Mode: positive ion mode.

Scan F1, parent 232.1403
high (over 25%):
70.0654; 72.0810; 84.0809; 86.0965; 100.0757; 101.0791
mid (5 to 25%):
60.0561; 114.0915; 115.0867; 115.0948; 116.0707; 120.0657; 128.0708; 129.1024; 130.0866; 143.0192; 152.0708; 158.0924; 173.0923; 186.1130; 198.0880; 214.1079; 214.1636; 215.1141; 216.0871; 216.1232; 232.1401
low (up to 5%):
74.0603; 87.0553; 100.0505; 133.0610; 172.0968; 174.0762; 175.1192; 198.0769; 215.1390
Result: Ion formula probably C8H18N5O3+. (p = 0.68). Retention 15 s.
Annotated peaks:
- 232.1401: C8H18N5O3+ precursor
- 215.1141: C8H15N4O3+ loss of NH3
- 175.1192: C6H15N4O2+ loss of C2H3NO
- 173.0923: C7H13N2O3+ loss of CH5N3
- 158.0924: C6H12N3O2+ loss of C2H6N2O
- 133.0610: C4H9N2O3+ loss of C4H9N3
- 130.0866: C6H12NO2+
- 129.1024: C6H13N2O+
- 128.0708: C6H10NO2+
- 120.0657: C4H10NO3+
- 116.0707: C5H10NO2+
- 115.0867: C5H11N2O+
- 114.0915: C6H12NO+
- 100.0757: C5H10NO+
- 86.0965: C5H12N+
- 84.0809: C5H10N+
- 72.0810: C4H10N+
- 70.0654: C4H8N+

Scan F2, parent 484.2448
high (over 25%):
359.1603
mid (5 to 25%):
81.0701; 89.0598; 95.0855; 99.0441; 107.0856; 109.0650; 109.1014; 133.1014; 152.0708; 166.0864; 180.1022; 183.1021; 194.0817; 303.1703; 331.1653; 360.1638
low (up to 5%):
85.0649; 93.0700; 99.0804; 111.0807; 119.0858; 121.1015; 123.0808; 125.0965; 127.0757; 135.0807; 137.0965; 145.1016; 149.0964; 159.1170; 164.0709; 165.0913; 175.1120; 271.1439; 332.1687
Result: Ion C26H34N3O6+, likely [M+H]+ of C26H33N3O6; structure open. (p = 0.89). Retention 224 s.
Annotated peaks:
- 359.1603: C19H23N2O5+
- 331.1653: C18H23N2O4+
- 303.1703: C17H23N2O3+
- 271.1439: C16H19N2O2+
- 194.0817: C10H12NO3+
- 183.1021: C10H15O3+
- 180.1022: C10H14NO2+
- 166.0864: C9H12NO2+
- 165.0913: C10H13O2+
- 152.0708: C8H10NO2+
- 149.0964: C10H13O+
- 133.1014: C10H13+
- 127.0757: C7H11O2+
- 125.0965: C8H13O+
- 123.0808: C8H11O+
- 121.1015: C9H13+
- 119.0858: C9H11+
- 109.1014: C8H13+
- 109.0650: C7H9O+
- 107.0856: C8H11+
- 99.0441: C5H7O2+
- 95.0855: C7H11+
- 93.0700: C7H9+
- 81.0701: C6H9+

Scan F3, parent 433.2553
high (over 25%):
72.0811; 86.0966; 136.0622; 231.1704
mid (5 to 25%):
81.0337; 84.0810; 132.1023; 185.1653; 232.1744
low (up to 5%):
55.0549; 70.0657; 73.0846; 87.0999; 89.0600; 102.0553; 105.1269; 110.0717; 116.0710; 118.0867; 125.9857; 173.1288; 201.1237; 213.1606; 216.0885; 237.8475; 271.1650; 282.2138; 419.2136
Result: By mass alone: 136.0622 C5H6N5+, 132.1023 C6H14NO2+, 86.0966 C5H12N+, 84.0810 C5H10N+, 81.0337 C5H5O+, 72.0811 C4H10N+. No formula scored well. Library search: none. Retention 53 s.

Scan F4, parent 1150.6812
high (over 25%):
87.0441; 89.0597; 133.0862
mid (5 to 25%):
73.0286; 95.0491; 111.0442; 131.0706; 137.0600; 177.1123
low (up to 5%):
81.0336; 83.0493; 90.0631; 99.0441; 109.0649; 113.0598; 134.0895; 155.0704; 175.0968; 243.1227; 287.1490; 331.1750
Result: By mass alone: 137.0600 C8H9O2+, 133.0862 C6H13O3+, 131.0706 C6H11O3+, 111.0442 C6H7O2+, 95.0491 C6H7O+, 89.0597 C4H9O2+, 87.0441 C4H7O2+, 73.0286 C3H5O2+. No formula scored well. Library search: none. Retention 181 s.

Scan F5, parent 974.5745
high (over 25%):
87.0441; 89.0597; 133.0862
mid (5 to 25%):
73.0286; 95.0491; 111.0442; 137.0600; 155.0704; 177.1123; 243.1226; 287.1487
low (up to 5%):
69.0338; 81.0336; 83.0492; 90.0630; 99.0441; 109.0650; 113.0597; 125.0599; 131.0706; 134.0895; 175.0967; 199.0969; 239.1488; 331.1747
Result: By mass alone: 155.0704 C8H11O3+, 137.0600 C8H9O2+, 133.0862 C6H13O3+, 111.0442 C6H7O2+, 95.0491 C6H7O+, 89.0597 C4H9O2+, 87.0441 C4H7O2+, 73.0286 C3H5O2+. No formula scored well. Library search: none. Retention 174 s.

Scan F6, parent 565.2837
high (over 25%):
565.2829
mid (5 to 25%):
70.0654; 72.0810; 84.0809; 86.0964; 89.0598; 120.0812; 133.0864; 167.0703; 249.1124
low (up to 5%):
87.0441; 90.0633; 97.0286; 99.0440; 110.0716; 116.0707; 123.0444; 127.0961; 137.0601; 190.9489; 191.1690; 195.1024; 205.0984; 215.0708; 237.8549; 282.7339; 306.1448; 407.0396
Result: By mass alone: 137.0601 C8H9O2+, 133.0864 C6H13O3+, 123.0444 C7H7O2+, 120.0812 C8H10N+, 116.0707 C5H10NO2+, 110.0716 C5H8N3+, 99.0440 C5H7O2+, 97.0286 C5H5O2+, 89.0598 C4H9O2+, 87.0441 C4H7O2+, 86.0964 C5H12N+, 84.0809 C5H10N+, 72.0810 C4H10N+, 70.0654 C4H8N+. Tentative formulas, best first: C22H41N6O11+, score 0.08. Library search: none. Retention 158 s.

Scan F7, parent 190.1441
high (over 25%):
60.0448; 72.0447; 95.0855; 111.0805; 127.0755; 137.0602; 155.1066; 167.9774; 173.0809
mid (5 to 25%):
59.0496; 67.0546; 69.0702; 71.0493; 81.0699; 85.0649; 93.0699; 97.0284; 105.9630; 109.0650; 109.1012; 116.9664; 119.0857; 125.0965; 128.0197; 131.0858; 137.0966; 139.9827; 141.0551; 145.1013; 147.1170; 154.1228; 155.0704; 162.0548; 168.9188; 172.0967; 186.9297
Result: Ion formula probably C9H20NO3+. (p = 0.85). Retention 105 s.
Annotated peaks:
- 155.1066: C9H15O2+ loss of H2O + NH3
- 154.1228: C9H16NO+ loss of 2 H2O
- 137.0966: C9H13O+ loss of 2 H2O + NH3
- 127.0755: C7H11O2+ loss of C2H9NO
- 125.0965: C8H13O+ loss of CH7NO2
- 119.0857: C9H11+ loss of H9NO3
- 111.0805: C7H11O+ loss of C2H9NO2
- 109.1012: C8H13+ loss of CH7NO3
- 109.0650: C7H9O+ loss of C2H11NO2
- 97.0284: C5H5O2+ loss of C4H15NO
- 95.0855: C7H11+ loss of C2H9NO3
- 93.0699: C7H9+ loss of C2H11NO3
- 85.0649: C5H9O+
- 81.0699: C6H9+
- 71.0493: C4H7O+
- 69.0702: C5H9+
- 67.0546: C5H7+
- 59.0496: C3H7O+

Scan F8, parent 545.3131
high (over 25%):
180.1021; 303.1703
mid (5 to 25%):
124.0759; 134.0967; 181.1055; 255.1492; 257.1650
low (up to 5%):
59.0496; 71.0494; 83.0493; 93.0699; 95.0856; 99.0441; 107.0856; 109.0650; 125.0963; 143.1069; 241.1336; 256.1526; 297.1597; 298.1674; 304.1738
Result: Ion formula probably C32H41N4O4+. (p = 0.72). Retention 259 s.
Annotated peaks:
- 303.1703: C17H23N2O3+
- 297.1597: C18H21N2O2+
- 257.1650: C16H21N2O+
- 255.1492: C16H19N2O+
- 180.1021: C10H14NO2+
- 134.0967: C9H12N+
- 124.0759: C7H10NO+
- 59.0496: C3H7O+

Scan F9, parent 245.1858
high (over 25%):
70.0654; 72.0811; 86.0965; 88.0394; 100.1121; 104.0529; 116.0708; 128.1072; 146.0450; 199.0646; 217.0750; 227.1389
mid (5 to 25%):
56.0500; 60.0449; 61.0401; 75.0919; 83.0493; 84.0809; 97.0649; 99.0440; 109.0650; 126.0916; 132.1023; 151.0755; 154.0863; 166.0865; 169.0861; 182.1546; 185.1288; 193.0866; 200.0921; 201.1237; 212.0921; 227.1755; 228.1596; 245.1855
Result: Ion formula probably C12H25N2O3+. (p = 0.83). Retention 54 s.
Annotated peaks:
- 245.1855: C12H25N2O3+ precursor
- 228.1596: C12H22NO3+ loss of NH3
- 227.1755: C12H23N2O2+ loss of H2O
- 201.1237: C9H17N2O3+ loss of C3H8
- 185.1288: C9H17N2O2+ loss of C3H8O
- 182.1546: C11H20NO+ loss of CH5NO2
- 132.1023: C6H14NO2+
- 128.1072: C7H14NO+
- 126.0916: C7H12NO+
- 116.0708: C5H10NO2+
- 109.0650: C7H9O+
- 100.1121: C6H14N+
- 99.0440: C5H7O2+
- 97.0649: C6H9O+
- 88.0394: C3H6NO2+
- 86.0965: C5H12N+
- 84.0809: C5H10N+
- 83.0493: C5H7O+
- 75.0919: C3H11N2+
- 72.0811: C4H10N+
- 70.0654: C4H8N+
- 60.0449: C2H6NO+
- 56.0500: C3H6N+

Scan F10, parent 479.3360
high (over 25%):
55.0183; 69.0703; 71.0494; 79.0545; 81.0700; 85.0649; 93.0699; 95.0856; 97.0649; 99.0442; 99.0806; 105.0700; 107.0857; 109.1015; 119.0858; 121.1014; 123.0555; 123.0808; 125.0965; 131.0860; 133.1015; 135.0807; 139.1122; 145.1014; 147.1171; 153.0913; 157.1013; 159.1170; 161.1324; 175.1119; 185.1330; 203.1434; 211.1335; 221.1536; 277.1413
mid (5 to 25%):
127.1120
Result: By mass alone: 161.1324 C12H17+, 159.1170 C12H15+, 157.1013 C12H13+, 153.0913 C9H13O2+, 147.1171 C11H15+, 145.1014 C11H13+, 139.1122 C9H15O+, 135.0807 C9H11O+, 133.1015 C10H13+, 131.0860 C10H11+, 127.1120 C8H15O+, 125.0965 C8H13O+, 123.0808 C8H11O+, 123.0555 C6H7N2O+, 121.1014 C9H13+, 119.0858 C9H11+, 109.1015 C8H13+, 107.0857 C8H11+, 105.0700 C8H9+, 99.0806 C6H11O+, 99.0442 C5H7O2+, 97.0649 C6H9O+, 95.0856 C7H11+, 93.0699 C7H9+, 85.0649 C5H9O+, 81.0700 C6H9+, 79.0545 C6H7+, 71.0494 C4H7O+, 69.0703 C5H9+, 55.0183 C3H3O+. No formula scored well. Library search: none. Retention 258 s.

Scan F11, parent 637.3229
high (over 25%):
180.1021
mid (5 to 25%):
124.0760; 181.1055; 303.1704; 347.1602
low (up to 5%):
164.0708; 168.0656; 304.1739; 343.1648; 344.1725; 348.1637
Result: By mass alone: 124.0760 C7H10NO+. Tentative formulas, best first: C34H45N4O8+, score 0.11. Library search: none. Retention 227 s.

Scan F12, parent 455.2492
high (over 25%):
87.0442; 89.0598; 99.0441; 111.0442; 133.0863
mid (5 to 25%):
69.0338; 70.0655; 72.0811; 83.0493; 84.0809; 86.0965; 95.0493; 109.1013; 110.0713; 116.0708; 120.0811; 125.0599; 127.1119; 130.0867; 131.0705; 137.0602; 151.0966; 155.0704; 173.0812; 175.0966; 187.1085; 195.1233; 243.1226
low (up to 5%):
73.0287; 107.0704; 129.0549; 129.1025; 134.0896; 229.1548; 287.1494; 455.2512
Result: By mass alone: 173.0812 C8H13O4+, 155.0704 C8H11O3+, 151.0966 C6H15O4+, 137.0602 C8H9O2+, 133.0863 C6H13O3+, 131.0705 C6H11O3+, 130.0867 C6H12NO2+, 127.1119 C8H15O+, 125.0599 C7H9O2+, 120.0811 C8H10N+, 116.0708 C5H10NO2+, 111.0442 C6H7O2+, 110.0713 C5H8N3+, 109.1013 C8H13+, 99.0441 C5H7O2+, 95.0493 C6H7O+, 89.0598 C4H9O2+, 87.0442 C4H7O2+, 86.0965 C5H12N+, 84.0809 C5H10N+, 83.0493 C5H7O+, 72.0811 C4H10N+, 70.0655 C4H8N+, 69.0338 C4H5O+. No formula scored well. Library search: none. Retention 149 s.

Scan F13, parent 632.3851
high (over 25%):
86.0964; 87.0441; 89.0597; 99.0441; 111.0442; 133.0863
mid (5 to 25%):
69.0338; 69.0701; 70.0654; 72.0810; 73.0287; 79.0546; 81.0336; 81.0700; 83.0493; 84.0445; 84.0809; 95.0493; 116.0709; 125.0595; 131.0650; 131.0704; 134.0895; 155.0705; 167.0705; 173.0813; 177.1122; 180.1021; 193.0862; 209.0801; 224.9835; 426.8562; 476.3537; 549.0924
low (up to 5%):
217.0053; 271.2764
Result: Ion formula probably C28H58NO14+. This ion alone may not settle the call. (p = 0.54). Retention 163 s.
Annotated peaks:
- 193.0862: C11H13O3+
- 180.1021: C10H14NO2+
- 177.1122: C8H17O4+
- 173.0813: C8H13O4+
- 167.0705: C9H11O3+
- 155.0705: C8H11O3+
- 133.0863: C6H13O3+
- 131.0704: C6H11O3+
- 125.0595: C7H9O2+
- 116.0709: C5H10NO2+
- 111.0442: C6H7O2+
- 99.0441: C5H7O2+
- 95.0493: C6H7O+
- 89.0597: C4H9O2+
- 87.0441: C4H7O2+
- 86.0964: C5H12N+
- 84.0809: C5H10N+
- 84.0445: C4H6NO+
- 83.0493: C5H7O+
- 81.0700: C6H9+
- 81.0336: C5H5O+
- 79.0546: C6H7+
- 73.0287: C3H5O2+
- 72.0810: C4H10N+
- 70.0654: C4H8N+
- 69.0701: C5H9+
- 69.0338: C4H5O+

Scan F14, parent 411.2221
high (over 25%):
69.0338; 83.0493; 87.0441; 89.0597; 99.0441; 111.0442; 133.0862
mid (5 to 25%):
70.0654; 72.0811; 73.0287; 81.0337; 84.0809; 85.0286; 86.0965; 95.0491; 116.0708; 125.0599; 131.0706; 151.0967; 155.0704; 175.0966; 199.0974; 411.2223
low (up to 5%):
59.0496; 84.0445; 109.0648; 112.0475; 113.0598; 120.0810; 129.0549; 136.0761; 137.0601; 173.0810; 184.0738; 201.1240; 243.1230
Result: By mass alone: 155.0704 C8H11O3+, 151.0967 C6H15O4+, 133.0862 C6H13O3+, 131.0706 C6H11O3+, 125.0599 C7H9O2+, 116.0708 C5H10NO2+, 111.0442 C6H7O2+, 99.0441 C5H7O2+, 95.0491 C6H7O+, 89.0597 C4H9O2+, 87.0441 C4H7O2+, 86.0965 C5H12N+, 85.0286 C4H5O2+, 84.0809 C5H10N+, 83.0493 C5H7O+, 81.0337 C5H5O+, 73.0287 C3H5O2+, 72.0811 C4H10N+, 70.0654 C4H8N+, 69.0338 C4H5O+. No formula scored well. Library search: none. Retention 141 s.

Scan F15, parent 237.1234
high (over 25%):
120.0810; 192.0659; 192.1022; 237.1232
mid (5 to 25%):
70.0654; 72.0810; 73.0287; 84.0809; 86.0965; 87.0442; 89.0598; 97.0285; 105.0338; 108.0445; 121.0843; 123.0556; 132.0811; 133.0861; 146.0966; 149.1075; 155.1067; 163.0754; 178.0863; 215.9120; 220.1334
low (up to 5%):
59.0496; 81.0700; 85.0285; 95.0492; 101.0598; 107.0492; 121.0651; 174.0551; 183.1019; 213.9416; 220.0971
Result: Ion C12H17N2O3+, likely [M+H]+ of C12H16N2O3; structure open. (p = 0.81). Retention 40 s.
Annotated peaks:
- 237.1232: C12H17N2O3+ precursor
- 220.0971: C12H14NO3+ loss of NH3
- 192.1022: C11H14NO2+ loss of CH3NO
- 192.0659: C10H10NO3+ loss of C2H7N
- 183.1019: C10H15O3+ loss of C2H2N2
- 178.0863: C10H12NO2+ loss of C2H5NO
- 174.0551: C10H8NO2+ loss of C2H9NO
- 163.0754: C10H11O2+ loss of C2H6N2O
- 155.1067: C9H15O2+ loss of C3H2N2O
- 149.1075: C9H13N2+ loss of C3H4O3
- 146.0966: C10H12N+ loss of C2H5NO3
- 132.0811: C9H10N+
- 123.0556: C6H7N2O+
- 121.0651: C8H9O+
- 120.0810: C8H10N+
- 108.0445: C6H6NO+
- 107.0492: C7H7O+
- 105.0338: C7H5O+
- 101.0598: C5H9O2+
- 97.0285: C5H5O2+
- 95.0492: C6H7O+
- 87.0442: C4H7O2+
- 86.0965: C5H12N+
- 85.0285: C4H5O2+
- 84.0809: C5H10N+
- 81.0700: C6H9+
- 73.0287: C3H5O2+
- 72.0810: C4H10N+
- 70.0654: C4H8N+
- 59.0496: C3H7O+

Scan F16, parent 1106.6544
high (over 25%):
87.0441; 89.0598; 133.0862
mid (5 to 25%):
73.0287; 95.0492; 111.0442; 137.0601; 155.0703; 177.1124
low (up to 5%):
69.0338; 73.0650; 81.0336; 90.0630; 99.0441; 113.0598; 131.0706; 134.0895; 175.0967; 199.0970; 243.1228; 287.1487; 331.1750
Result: By mass alone: 155.0703 C8H11O3+, 137.0601 C8H9O2+, 133.0862 C6H13O3+, 111.0442 C6H7O2+, 95.0492 C6H7O+, 89.0598 C4H9O2+, 87.0441 C4H7O2+, 73.0287 C3H5O2+. No formula scored well. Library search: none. Retention 180 s.

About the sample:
Organism or sample type: Homo sapiens
Instrument: Q Exactive
Study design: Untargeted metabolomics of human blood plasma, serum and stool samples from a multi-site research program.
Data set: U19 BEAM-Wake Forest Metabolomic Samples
